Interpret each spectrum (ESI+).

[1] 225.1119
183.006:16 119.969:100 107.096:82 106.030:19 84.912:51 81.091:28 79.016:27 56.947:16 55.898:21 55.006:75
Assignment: The ion is C12H17O4+. This scan alone may not settle the call. Much of the strong signal is not assigned to this ion. Retention 18.5 min.

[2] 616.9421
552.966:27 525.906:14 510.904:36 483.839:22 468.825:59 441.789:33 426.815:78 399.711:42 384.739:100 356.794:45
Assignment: Reads as inorganic or metal-containing ion. (p = 0.65). Retention 18.5 min.

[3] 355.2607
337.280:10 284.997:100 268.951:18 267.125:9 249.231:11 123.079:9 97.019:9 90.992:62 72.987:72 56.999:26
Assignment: Best ion formula, uncertain: C22H36NaO2+. Another ion of the same compound would help confirm this. Much of the strong signal is not assigned to this ion. Retention 18.6 min.

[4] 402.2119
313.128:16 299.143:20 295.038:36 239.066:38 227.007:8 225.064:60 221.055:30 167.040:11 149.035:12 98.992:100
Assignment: Reads as siloxane background ion. This scan alone may not settle the call. (p = 0.93). Retention 18.6 min.

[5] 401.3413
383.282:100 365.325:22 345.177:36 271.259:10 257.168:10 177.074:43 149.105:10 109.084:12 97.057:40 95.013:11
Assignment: Best ion formula, uncertain: C27H45O2+. Much of the strong signal is not assigned to this ion. Retention 18.6 min.

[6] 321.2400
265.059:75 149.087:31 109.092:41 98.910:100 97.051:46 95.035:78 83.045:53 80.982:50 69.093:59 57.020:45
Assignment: Unassigned. Retention 18.6 min.

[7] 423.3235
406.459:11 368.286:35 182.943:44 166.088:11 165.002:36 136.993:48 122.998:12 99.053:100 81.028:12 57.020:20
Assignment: The ion is C27H44NaO2+. Another ion of the same compound would help confirm this. Much of the strong signal is not assigned to this ion. Retention 18.7 min.

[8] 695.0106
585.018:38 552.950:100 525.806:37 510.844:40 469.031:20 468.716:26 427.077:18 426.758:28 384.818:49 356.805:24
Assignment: Reads as inorganic or metal-containing ion. (p = 0.65). Retention 18.7 min.

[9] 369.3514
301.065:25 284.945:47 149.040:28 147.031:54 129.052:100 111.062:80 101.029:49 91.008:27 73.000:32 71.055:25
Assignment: No confident match or formula. Retention 18.7 min.

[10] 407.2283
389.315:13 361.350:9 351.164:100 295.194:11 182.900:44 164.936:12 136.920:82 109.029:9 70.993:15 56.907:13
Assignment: Best ion formula, uncertain: C20H39O4S2+. This scan alone may not settle the call. Retention 18.7 min.

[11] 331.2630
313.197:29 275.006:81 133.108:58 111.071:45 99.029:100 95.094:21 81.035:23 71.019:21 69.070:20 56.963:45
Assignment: Best ion formula, uncertain: C22H35O2+. Much of the strong signal is not assigned to this ion. Retention 18.7 min.

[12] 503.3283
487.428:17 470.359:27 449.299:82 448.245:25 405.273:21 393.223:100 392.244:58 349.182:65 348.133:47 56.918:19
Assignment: The ion is C30H48O4P+. This scan alone may not settle the call. Much of the strong signal is not assigned to this ion. Retention 18.8 min.

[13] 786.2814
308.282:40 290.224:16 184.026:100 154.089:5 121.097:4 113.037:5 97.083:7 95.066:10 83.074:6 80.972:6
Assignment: Best ion formula, uncertain: C35H48NO19+. This scan alone may not settle the call. Much of the strong signal is not assigned to this ion. Retention 18.8 min.

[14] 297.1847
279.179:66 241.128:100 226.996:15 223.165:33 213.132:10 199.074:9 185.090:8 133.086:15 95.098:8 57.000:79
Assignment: The ion is C20H25O2+. This scan alone may not settle the call. Much of the strong signal is not assigned to this ion. Retention 18.8 min.

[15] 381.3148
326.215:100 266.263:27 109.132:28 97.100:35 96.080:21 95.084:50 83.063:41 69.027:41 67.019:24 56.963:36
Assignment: Best ion formula, uncertain: C27H41O+. This scan alone may not settle the call. Much of the strong signal is not assigned to this ion. Retention 18.8 min.

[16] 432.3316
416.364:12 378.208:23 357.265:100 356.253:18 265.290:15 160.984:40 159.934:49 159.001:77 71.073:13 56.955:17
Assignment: The ion is C23H46NO6+. This scan alone may not settle the call. Much of the strong signal is not assigned to this ion. Retention 18.8 min.

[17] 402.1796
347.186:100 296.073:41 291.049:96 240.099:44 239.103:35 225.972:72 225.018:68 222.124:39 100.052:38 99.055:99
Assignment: Unknown. Retention 18.8 min.

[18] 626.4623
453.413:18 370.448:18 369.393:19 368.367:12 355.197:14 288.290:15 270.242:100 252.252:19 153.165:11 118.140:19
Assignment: Best ion formula, uncertain: C35H64NO8+. Retention 18.9 min.

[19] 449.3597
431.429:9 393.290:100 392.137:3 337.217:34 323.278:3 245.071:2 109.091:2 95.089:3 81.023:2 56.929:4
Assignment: Best ion formula, uncertain: C26H50NaO4+. Another ion of the same compound would help confirm this. Retention 18.9 min.

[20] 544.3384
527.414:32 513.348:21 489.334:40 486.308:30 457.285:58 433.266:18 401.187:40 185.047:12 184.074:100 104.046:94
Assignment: Best ion formula, uncertain: C28H51NO7P+. This scan alone may not settle the call. Retention 18.9 min.

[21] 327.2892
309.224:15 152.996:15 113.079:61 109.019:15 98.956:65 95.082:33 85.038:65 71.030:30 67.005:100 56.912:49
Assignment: Best ion formula, uncertain: C20H39O3+. This scan alone may not settle the call. Retention 18.9 min.

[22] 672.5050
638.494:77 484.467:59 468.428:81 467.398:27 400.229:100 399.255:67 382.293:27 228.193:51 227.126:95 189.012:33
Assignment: Best ion formula, uncertain: C37H70NO9+. This scan alone may not settle the call. Retention 18.9 min.

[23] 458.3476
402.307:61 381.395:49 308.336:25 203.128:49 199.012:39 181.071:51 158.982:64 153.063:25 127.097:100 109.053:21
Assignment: Not annotated. Retention 18.9 min.

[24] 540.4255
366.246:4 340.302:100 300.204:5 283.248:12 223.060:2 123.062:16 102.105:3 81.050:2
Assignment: The ion is C31H58NO6+. This scan alone may not settle the call. Much of the strong signal is not assigned to this ion. Retention 18.9 min.

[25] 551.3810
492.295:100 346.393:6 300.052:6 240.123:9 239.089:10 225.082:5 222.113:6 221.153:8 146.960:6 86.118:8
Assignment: Best ion formula, uncertain: C27H56N2O7P+. Another ion of the same compound would help confirm this. Retention 18.9 min.

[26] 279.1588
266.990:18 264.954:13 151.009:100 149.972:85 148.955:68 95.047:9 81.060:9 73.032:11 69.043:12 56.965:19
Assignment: The ion is C16H23O4+. This scan alone may not settle the call. Much of the strong signal is not assigned to this ion. Retention 19.0 min.

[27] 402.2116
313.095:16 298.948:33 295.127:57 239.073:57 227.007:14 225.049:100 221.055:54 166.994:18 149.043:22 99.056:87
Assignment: Reads as siloxane background ion. This scan alone may not settle the call. (p = 0.93). Retention 19.0 min.

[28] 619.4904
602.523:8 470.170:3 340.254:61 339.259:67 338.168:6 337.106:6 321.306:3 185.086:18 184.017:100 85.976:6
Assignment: Best ion formula, uncertain: C36H68NaO6+. This scan alone may not settle the call. Much of the strong signal is not assigned to this ion. Retention 19.0 min.

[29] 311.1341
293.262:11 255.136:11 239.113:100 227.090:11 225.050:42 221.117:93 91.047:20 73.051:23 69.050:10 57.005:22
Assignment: Reads as siloxane background ion. This scan alone may not settle the call. (p = 0.93). Retention 19.0 min.

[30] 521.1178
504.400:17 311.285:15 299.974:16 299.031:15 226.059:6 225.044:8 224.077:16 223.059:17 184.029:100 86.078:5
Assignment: Reads as siloxane background ion. This scan alone may not settle the call. (p = 0.93). Retention 19.0 min.

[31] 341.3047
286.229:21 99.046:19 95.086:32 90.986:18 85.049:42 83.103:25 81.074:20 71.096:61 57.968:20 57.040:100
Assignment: The ion is C21H41O3+. This scan alone may not settle the call. Much of the strong signal is not assigned to this ion. Retention 19.0 min.

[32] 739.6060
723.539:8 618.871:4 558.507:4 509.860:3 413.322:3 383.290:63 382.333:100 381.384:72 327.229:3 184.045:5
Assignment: The ion is C42H84NaO8+. This scan alone may not settle the call. Much of the strong signal is not assigned to this ion. Retention 19.1 min.

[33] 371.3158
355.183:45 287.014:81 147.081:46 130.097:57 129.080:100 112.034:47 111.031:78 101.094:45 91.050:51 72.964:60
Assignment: The ion is C22H43O4+. This scan alone may not settle the call. Much of the strong signal is not assigned to this ion. Retention 19.1 min.

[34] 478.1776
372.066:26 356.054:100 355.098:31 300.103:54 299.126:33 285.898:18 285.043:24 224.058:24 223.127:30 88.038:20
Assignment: Reads as siloxane background ion. This scan alone may not settle the call. (p = 0.93). Retention 19.1 min.

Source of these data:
Species: Homo sapiens
Mass spectrometer: Orbitrap Eclipse
This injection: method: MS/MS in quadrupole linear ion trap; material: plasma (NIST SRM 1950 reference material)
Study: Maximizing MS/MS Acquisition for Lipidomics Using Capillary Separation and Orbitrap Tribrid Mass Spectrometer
